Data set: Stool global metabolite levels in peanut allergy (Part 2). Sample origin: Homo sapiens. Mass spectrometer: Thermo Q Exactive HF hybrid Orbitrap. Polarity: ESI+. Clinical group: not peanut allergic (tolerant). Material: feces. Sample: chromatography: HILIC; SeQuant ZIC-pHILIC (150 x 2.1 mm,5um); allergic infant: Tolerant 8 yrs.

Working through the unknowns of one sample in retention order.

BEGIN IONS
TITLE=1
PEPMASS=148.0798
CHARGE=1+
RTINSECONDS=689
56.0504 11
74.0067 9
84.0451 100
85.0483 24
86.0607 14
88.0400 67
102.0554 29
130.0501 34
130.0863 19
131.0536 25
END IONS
[M+H]+ of C5H10N2O3, probably Glutamine, NC(=O)CCC(N)C(=O)O. What was isolated is the M+1 isotope of that ion. The spectrum may be mixed.

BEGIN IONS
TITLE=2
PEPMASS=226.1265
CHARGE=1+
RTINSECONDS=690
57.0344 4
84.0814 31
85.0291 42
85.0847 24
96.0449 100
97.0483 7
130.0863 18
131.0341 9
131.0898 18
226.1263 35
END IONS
Likely formula C11H16N2O3 ([M+H]+, ion C11H17N2O3+). Class: Carboxylic acids and derivatives. What was isolated is the M+1 isotope of that ion. The spectrum may be mixed.

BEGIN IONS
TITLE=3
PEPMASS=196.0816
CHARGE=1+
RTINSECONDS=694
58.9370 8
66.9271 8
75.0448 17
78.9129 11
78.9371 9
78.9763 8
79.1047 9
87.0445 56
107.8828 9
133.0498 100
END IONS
Tentative composition C6H14NO6+.
Peak assignments: 75.0448: C3H7O2+ (loss of C3H7NO4) | 87.0445: C4H7O2+ (loss of C2H7NO4) | 133.0498: C5H9O4+ (loss of CH5NO2)

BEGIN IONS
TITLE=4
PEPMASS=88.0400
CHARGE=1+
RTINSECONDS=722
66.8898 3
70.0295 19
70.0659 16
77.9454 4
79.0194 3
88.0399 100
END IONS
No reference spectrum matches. No confident formula. Losses from the precursor: H2O to 70.0295. By mass alone: 70.0295 C3H4NO+.

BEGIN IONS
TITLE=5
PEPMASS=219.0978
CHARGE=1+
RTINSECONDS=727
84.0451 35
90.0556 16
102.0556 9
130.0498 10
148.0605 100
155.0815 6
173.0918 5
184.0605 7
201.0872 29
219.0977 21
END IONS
Likely Alanine glutamate, CC(N)C(=O)NC(CCC(=O)O)C(=O)O or a close isomer (C8H14N2O5, [M+H]+).
Peak assignments: 84.0451: C4H6NO+ (loss of C4H9NO4) | 90.0556: C3H8NO2+ (loss of C5H7NO3) | 102.0556: C4H8NO2+ (loss of C4H7NO3) | 130.0498: C5H8NO3+ (loss of C3H7NO2) | 148.0605: C5H10NO4+ (loss of C3H5NO) | 155.0815: C7H11N2O2+ (loss of CH2O2 + H2O) | 173.0918: C7H13N2O3+ (loss of CH2O2) | 184.0605: C8H10NO4+ (loss of H2O + NH3) | 201.0872: C8H13N2O4+ (loss of H2O) | 219.0977: C8H15N2O5+ precursor
Candidates for C8H14N2O5 [M+H]+, with the chance of each: Alanine glutamate, CC(N)C(=O)NC(CCC(=O)O)C(=O)O, p=0.81 | something else, p=0.19

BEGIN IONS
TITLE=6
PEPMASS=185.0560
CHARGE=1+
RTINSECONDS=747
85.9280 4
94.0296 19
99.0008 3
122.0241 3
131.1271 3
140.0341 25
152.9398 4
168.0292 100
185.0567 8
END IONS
Tentatively 2,6-Pyridinedicarboxylic acid, O=C(O)c1cccc(C(=O)O)n1 or a related isomer (C7H5NO4, [M+NH4]+). Another ion of the same compound would help confirm this.
Peak assignments: 94.0296: C5H4NO+ (loss of C2H5NO3) | 140.0341: C6H6NO3+ (loss of CH3NO) | 168.0292: C7H6NO4+ (loss of NH3) | 185.0567: C7H9N2O4+ precursor

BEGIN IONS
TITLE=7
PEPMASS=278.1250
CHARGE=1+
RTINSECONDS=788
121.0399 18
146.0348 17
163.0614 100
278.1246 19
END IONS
[M+H]+ of C12H15N5O3, probably Queuine, Nc1nc2[nH]cc(CNC3C=CC(O)C3O)c2c(=O)[nH]1.
Peak assignments: 121.0399: C6H5N2O+ (loss of C6H11N3O2) | 146.0348: C7H4N3O+ (loss of C5H12N2O2) | 163.0614: C7H7N4O+ (loss of C5H9NO2) | 278.1246: C12H16N5O3+ precursor
Candidates for C12H15N5O3 [M+H]+, with the chance of each: Queuine, Nc1nc2[nH]cc(CNC3C=CC(O)C3O)c2c(=O)[nH]1, p=0.83 | something else, p=0.17

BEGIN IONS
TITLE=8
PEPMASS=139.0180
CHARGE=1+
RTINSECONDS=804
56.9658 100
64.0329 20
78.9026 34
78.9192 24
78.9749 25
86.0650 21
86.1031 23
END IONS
Reads as inorganic or metal-containing ion.

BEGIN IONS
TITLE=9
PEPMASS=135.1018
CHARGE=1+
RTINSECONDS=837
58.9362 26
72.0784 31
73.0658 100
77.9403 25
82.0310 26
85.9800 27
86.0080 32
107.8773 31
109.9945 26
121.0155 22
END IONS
Tentative composition C6H15O3+. A better scan would help confirm this. Some main peaks are unassigned, so the spectrum may be mixed.

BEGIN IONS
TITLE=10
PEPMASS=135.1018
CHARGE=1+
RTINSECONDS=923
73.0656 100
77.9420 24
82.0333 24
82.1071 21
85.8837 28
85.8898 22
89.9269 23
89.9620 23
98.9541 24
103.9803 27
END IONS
Likely formula C6H14O3 ([M+H]+, ion C6H15O3+). Some main peaks are unassigned, so the spectrum may be mixed.

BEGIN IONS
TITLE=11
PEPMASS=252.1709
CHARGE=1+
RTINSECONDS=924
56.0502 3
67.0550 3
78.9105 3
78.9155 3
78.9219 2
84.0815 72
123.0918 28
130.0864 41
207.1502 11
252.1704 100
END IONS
Likely formula C13H22N3O2 ([M]+, ion C13H22N3O2+).
Peak assignments: 67.0550: C5H7+ (loss of C8H15N3O2) | 84.0815: C5H10N+ (loss of C8H12N2O2) | 123.0918: C7H11N2+ (loss of C6H11NO2) | 130.0864: C6H12NO2+ (loss of C7H10N2) | 207.1502: C12H19N2O+ (loss of CH3NO) | 252.1704: C13H22N3O2+ precursor
Candidates for C13H22N3O2 [M]+, with the chance of each: CN(C)c1cc[n+](CCCCC(N)C(=O)O)cc1 (in silico), p=0.20 | something else, p=0.80

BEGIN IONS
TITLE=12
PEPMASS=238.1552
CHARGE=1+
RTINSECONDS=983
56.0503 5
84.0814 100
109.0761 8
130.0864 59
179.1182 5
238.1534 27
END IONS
[M+H]+ of C12H19N3O2; best candidate, uncertain: 2-amino-6-(pyridin-2-ylmethylamino)hexanoic acid, NC(CCCCNCc1ccccn1)C(=O)O.
Peak assignments: 56.0503: C3H6N+ (loss of C9H14N2O2) | 84.0814: C5H10N+ (loss of C7H10N2O2) | 109.0761: C6H9N2+ (loss of C6H11NO2) | 130.0864: C6H12NO2+ (loss of C6H8N2) | 179.1182: C10H15N2O+ (loss of C2H5NO) | 238.1534: C12H20N3O2+ precursor
Candidates for C12H19N3O2 [M+H]+, with the chance of each: 2-amino-6-(pyridin-2-ylmethylamino)hexanoic acid, NC(CCCCNCc1ccccn1)C(=O)O, p=0.59 | something else, p=0.41

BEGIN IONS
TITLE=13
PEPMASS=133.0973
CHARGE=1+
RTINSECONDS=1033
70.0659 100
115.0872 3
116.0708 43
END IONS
[M+H]+ of C5H12N2O2; best candidate, uncertain: Ornithine, NCCCC(N)C(=O)O.
Peak assignments: 70.0659: C4H8N+ (loss of CH5NO2) | 116.0708: C5H10NO2+ (loss of NH3)
Candidates for C5H12N2O2 [M+H]+, with the chance of each: Ornithine, NCCCC(N)C(=O)O, p=0.55 | something else, p=0.45

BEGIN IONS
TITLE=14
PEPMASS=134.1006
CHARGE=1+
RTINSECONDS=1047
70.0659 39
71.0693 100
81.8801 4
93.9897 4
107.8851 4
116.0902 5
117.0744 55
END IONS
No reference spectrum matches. No confident formula. Losses from the precursor: NH3 to 117.0744.

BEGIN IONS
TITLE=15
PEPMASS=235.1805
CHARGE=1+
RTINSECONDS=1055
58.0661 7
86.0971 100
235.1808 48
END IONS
Likely formula C14H22N2O ([M+H]+, ion C14H23N2O+).
Peak assignments: 58.0661: C3H8N+ (loss of C11H15NO) | 86.0971: C5H12N+ (loss of C9H11NO) | 235.1808: C14H23N2O+ precursor
